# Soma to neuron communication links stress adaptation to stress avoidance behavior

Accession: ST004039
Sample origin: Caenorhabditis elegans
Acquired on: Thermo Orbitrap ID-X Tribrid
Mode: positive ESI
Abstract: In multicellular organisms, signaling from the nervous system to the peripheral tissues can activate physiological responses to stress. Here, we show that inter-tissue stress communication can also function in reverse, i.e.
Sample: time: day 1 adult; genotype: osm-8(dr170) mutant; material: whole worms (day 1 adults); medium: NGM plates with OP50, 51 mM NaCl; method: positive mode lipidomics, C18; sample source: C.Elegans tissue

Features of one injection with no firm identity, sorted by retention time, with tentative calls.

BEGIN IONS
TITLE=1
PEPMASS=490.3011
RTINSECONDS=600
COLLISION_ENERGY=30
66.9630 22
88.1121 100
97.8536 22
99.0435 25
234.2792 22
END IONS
By mass alone: 99.0435 C5H7O2+, 88.1121 C5H14N+. Formula candidates: C24H44NO9+ (52% of fragment height). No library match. The spectrum may be mixed.

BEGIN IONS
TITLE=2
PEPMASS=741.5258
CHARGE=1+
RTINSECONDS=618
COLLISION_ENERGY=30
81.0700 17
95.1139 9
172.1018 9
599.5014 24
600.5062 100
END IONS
The ion is C41H75NO8P+. The selected precursor is its M+1 isotope peak.

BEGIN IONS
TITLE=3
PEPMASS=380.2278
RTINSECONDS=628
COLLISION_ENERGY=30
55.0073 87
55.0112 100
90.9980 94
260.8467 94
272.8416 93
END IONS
Best ion formula, uncertain: C17H34NO8+. Another ion of the same compound would help confirm this. Some main peaks are unassigned, so the spectrum may be mixed.

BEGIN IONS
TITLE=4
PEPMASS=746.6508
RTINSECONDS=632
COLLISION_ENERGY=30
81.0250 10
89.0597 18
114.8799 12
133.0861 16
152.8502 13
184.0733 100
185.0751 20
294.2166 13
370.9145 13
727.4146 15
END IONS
By mass alone: 133.0861 C6H13O3+, 89.0597 C4H9O2+. Often a marker: 133.0861 (polyethylene glycol unit), 89.0597 (polyethylene glycol unit); isomers are possible. No confident formula. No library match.

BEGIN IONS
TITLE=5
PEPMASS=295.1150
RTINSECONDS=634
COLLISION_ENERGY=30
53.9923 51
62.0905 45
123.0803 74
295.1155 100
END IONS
The ion is C13H20NaO6+. Another ion of the same compound would help confirm this. The spectrum may be mixed.

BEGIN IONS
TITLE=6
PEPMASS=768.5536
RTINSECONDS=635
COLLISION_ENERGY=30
184.0738 100 C5H15NO4P+
211.1135 17
392.1159 16
599.5045 47 C42H65NO+•
END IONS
Likely formula C43H78NO8P ([M+H]+, ion C43H79NO8P+). Likely class: Glycerophospholipids. (p = 0.86)

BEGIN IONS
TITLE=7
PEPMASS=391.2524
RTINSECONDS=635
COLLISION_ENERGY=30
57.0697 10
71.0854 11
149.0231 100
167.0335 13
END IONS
By mass alone: 71.0854 C5H11+, 57.0697 C4H9+. No confident formula. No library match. The spectrum may be mixed.

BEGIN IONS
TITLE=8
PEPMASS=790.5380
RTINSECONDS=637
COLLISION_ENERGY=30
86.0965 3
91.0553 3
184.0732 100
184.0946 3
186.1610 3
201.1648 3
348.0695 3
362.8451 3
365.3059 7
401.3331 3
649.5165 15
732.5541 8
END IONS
Best ion formula, uncertain: C43H78NNaO8P+. Another ion of the same compound would help confirm this. (p = 0.78) The spectrum may be mixed.

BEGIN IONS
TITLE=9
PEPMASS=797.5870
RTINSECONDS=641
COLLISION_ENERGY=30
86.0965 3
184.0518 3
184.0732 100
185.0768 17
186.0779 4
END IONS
Best ion formula, uncertain: C45H83NO8P+.

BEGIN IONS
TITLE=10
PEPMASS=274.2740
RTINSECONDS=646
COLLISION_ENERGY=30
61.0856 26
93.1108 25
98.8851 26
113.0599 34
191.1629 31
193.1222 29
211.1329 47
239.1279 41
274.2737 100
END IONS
Best ion formula, uncertain: C16H36NO2+. Some main peaks are unassigned, so the spectrum may be mixed. The spectrum may be mixed.

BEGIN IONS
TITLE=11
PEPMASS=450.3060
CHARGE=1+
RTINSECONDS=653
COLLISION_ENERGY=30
59.0601 38
88.1123 100 C5H14N+
99.0443 36 C5H7O2+
123.0800 37 C8H11O+
END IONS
Best ion formula, uncertain: C22H44NO8+. Another ion of the same compound would help confirm this. (p = 0.69) The spectrum may be mixed.

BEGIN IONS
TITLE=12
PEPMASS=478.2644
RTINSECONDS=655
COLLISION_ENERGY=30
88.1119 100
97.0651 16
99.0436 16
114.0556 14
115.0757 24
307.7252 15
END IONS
By mass alone: 99.0436 C5H7O2+, 88.1119 C5H14N+. Formula candidates: C22H40NO10+ (46% of fragment height). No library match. The spectrum may be mixed.

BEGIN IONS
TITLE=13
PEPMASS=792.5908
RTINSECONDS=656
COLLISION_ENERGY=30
86.0963 8 C5H12N+
146.9815 22
184.0519 4
184.0731 100 C5H15NO4P+
587.5062 6
603.5325 5 C39H71O4+
609.4833 19 C33H70O7P+
610.4893 2
733.4763 8
785.1498 2
END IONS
Likely the lipid PC O-38:6 (C46H82NO7P, [M+H]+). (p = 0.88) The spectrum may be mixed.

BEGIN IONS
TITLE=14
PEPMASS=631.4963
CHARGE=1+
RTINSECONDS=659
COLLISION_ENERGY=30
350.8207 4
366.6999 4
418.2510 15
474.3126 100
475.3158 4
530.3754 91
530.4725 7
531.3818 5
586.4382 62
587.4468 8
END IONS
Mass differences fit C2H7N to 586.4382. Formula candidates: C38H68N2O3P+ (87% of fragment height). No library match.

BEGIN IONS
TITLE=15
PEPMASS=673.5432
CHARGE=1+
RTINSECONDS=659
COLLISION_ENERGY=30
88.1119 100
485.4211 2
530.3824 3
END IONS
By mass alone: 88.1119 C5H14N+. Formula candidates: C41H74N2O3P+ (68% of fragment height). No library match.
